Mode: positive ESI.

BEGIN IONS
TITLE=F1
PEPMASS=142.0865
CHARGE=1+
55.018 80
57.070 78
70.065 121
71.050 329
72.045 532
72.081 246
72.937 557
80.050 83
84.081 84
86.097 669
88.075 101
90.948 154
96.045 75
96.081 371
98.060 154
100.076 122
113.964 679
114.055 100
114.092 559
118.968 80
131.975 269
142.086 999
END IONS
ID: Ion formula C7H12NO2+; adduct and structure open. (p = 0.98). tR 39 s.
Peak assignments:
55.018 = C3H3O+ loss of C4H9NO
57.070 = C4H9+ loss of C3H3NO2
70.065 = C4H8N+ loss of C3H4O2
71.050 = C4H7O+ loss of C3H5NO
72.045 = C3H6NO+ loss of C4H6O
72.081 = C4H10N+ loss of C3H2O2
80.050 = C5H6N+ loss of C2H6O2
84.081 = C5H10N+ loss of C2H2O2
86.097 = C5H12N+ loss of C2O2
88.075 = C4H10NO+ loss of C3H2O
96.045 = C5H6NO+ loss of C2H6O
96.081 = C6H10N+ loss of CH2O2
98.060 = C5H8NO+ loss of C2H4O
100.076 = C5H10NO+ loss of C2H2O
114.055 = C5H8NO2+ loss of C2H4
114.092 = C6H12NO+ loss of CO
142.086 = C7H12NO2+ (precursor)

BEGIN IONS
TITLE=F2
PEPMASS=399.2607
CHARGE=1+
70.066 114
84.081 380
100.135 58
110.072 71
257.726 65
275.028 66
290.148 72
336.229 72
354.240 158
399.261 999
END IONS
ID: Formula candidates: C19H35N4O5+ 0.31. Mass differences fit CH3NO to 354.240. Low-mass fragments fit 110.072 C5H8N3+, 84.081 C5H10N+, 70.066 C4H8N+. tR 39 s.

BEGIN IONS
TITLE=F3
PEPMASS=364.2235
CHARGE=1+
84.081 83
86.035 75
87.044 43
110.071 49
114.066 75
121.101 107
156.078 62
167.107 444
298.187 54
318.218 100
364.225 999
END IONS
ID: Tentative composition C19H30N3O4+. This scan alone may not settle the call. (p = 0.81). tR 40 s.
Peak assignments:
84.081 = C5H10N+
87.044 = C4H7O2+
110.071 = C5H8N3+
114.066 = C4H8N3O+
121.101 = C9H13+
156.078 = C6H10N3O2+
167.107 = C10H15O2+
318.218 = C18H28N3O2+ loss of CH2O2
364.225 = C19H30N3O4+ (precursor)

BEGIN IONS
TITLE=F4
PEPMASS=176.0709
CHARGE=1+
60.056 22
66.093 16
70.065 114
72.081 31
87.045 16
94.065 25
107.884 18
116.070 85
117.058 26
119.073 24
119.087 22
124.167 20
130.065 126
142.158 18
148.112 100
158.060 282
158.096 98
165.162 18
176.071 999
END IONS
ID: Likely formula C10H9NO2 ([M+H]+, ion C10H10NO2+). tR 40 s.

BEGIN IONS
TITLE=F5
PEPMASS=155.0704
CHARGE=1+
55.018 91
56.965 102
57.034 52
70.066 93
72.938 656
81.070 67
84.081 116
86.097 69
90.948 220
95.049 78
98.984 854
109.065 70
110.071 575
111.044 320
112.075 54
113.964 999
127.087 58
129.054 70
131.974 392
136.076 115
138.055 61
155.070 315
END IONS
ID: Low-mass fragments fit 111.044 C6H7O2+, 110.071 C5H8N3+, 109.065 C7H9O+, 95.049 C6H7O+, 81.070 C6H9+, 57.034 C3H5O+, 55.018 C3H3O+. tR 41 s.

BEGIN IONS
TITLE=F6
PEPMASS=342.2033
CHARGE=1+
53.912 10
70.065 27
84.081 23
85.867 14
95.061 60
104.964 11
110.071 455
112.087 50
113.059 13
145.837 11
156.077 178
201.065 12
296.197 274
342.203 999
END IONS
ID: Likely formula C16H27N3O5 ([M+H]+, ion C16H28N3O5+). (p = 0.88). tR 41 s.
Peak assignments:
70.065 = C4H8N+
84.081 = C5H10N+
95.061 = C5H7N2+
110.071 = C5H8N3+
112.087 = C5H10N3+
156.077 = C6H10N3O2+
296.197 = C15H26N3O3+ loss of CH2O2
342.203 = C16H28N3O5+ (precursor)
Structure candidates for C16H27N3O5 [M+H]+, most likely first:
O=C(CC(O)CCCCCCCO)NC(Cc1cnc[nH]1)C(=O)O (in silico) 16%
other 84%

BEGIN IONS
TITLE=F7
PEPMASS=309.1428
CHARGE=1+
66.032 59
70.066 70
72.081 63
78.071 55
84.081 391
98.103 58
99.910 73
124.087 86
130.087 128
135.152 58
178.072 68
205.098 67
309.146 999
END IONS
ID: Low-mass fragments fit 130.087 C6H12NO2+, 124.087 C6H10N3+, 84.081 C5H10N+, 72.081 C4H10N+, 70.066 C4H8N+. tR 42 s.

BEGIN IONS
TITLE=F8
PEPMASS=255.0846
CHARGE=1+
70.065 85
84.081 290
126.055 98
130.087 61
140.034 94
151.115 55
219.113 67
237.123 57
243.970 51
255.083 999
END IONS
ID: Low-mass fragments fit 84.081 C5H10N+, 70.065 C4H8N+. tR 43 s.

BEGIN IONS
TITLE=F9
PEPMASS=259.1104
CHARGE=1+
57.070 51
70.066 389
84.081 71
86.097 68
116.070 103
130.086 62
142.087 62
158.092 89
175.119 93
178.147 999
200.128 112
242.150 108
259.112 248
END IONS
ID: Formula candidates: C11H19N2O3S+ 0.33. Low-mass fragments fit 142.087 C7H12NO2+, 116.070 C5H10NO2+, 86.097 C5H12N+, 84.081 C5H10N+, 70.066 C4H8N+, 57.070 C4H9+. tR 44 s.

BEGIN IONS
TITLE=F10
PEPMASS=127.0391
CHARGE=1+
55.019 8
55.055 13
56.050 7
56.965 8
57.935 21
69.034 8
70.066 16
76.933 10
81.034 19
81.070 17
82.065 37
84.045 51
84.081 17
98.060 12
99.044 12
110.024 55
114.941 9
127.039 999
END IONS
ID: Mass differences fit CO to 99.044, CH2O2 to 81.034. Low-mass fragments fit 99.044 C5H7O2+, 81.034 C5H5O+, 69.034 C4H5O+, 55.055 C4H7+, 55.019 C3H3O+. tR 45 s.

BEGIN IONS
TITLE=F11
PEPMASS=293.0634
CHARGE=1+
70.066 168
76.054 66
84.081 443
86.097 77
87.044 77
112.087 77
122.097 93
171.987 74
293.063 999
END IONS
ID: Low-mass fragments fit 112.087 C5H10N3+, 87.044 C4H7O2+, 86.097 C5H12N+, 84.081 C5H10N+, 70.066 C4H8N+. tR 45 s.

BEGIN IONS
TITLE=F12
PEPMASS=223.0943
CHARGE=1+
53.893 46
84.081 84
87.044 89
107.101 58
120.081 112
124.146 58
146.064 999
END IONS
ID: Low-mass fragments fit 120.081 C8H10N+, 87.044 C4H7O2+, 84.081 C5H10N+. tR 46 s.

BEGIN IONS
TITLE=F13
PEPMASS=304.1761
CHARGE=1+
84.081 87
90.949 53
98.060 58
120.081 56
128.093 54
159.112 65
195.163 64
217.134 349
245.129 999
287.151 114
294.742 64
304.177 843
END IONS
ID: [M+H]+ of C15H21N5O2; probably N=C(N)NCCCC1NC(=O)C(Cc2ccccc2)NC1=O or a near isomer. Class: Carboxylic acids and derivatives. (p = 0.72). tR 48 s.
Peak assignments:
84.081 = C5H10N+
98.060 = C5H8NO+
120.081 = C8H10N+
159.112 = C7H15N2O2+
217.134 = C13H17N2O+ loss of C2H5N3O
245.129 = C14H17N2O2+ loss of CH5N3
287.151 = C15H19N4O2+ loss of NH3
304.177 = C15H22N5O2+ (precursor)
Structure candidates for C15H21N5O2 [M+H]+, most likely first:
N=C(N)NCCCC1NC(=O)C(Cc2ccccc2)NC1=O 72%
other 28%

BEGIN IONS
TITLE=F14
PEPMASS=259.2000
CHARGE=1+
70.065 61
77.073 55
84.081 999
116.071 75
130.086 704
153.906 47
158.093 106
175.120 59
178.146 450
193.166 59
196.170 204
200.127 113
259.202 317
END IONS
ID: Mass differences fit C3H9N to 200.127. Low-mass fragments fit 130.086 C6H12NO2+, 116.071 C5H10NO2+, 84.081 C5H10N+, 70.065 C4H8N+. tR 50 s.

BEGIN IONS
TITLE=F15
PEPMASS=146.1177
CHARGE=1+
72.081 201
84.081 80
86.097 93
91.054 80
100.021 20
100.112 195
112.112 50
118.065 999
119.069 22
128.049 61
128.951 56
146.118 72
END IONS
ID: Ion formula C7H16NO2+; adduct and structure open. tR 51 s.

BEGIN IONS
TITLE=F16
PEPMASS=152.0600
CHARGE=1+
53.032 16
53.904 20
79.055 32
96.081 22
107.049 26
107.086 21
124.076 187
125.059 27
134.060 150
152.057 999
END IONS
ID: Low-mass fragments fit 107.049 C7H7O+, 79.055 C6H7+. tR 52 s.

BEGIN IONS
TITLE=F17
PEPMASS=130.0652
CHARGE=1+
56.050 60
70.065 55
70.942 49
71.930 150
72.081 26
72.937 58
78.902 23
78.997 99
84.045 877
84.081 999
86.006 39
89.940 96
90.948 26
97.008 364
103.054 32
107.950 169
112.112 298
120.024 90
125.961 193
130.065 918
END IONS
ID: Tentative composition C9H8N+. Possibly formed in the source. Some main peaks are unassigned, so the spectrum may be mixed. tR 52 s.

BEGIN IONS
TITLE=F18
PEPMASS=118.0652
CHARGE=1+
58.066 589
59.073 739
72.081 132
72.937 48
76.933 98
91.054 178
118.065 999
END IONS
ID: Ion formula C8H8N+; adduct and structure open. tR 54 s.

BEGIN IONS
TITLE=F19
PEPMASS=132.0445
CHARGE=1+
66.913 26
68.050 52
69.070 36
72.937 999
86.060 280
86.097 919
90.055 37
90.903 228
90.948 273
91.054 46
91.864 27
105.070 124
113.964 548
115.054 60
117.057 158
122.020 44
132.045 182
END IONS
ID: Low-mass fragments fit 68.050 C4H6N+. tR 58 s.

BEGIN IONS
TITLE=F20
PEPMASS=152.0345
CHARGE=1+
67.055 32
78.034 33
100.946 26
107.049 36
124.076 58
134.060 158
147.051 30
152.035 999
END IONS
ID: Ion formula C7H6NO3+; adduct and structure open. This scan alone may not settle the call. tR 64 s.

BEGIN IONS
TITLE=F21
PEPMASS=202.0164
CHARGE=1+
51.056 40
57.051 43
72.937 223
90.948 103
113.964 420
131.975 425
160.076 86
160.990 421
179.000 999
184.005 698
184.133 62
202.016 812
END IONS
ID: Likely iron adduct ion: FeC6H12NO3+. (p = 0.88). tR 66 s.

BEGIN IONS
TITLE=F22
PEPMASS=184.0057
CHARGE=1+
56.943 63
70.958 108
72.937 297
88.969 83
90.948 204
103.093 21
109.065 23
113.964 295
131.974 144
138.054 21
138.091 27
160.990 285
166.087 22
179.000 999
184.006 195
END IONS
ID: Reads as inorganic or metal-containing ion. (p = 0.80). tR 67 s.

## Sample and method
Species: Mus musculus
Acquired on: Q Exactive
Treatment: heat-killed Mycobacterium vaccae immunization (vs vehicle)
Social defeat: SHC
Setting: chronic disruption of rhythms
Strain: C57BL/6N
Time: day 62
Method: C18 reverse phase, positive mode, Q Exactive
Latitude and longitude as deposited: 40.10 N, 107.25 W
Material: feces
Study: ONR Primary - Stool
Tags: GNPS, stool, sleep, metabolomics
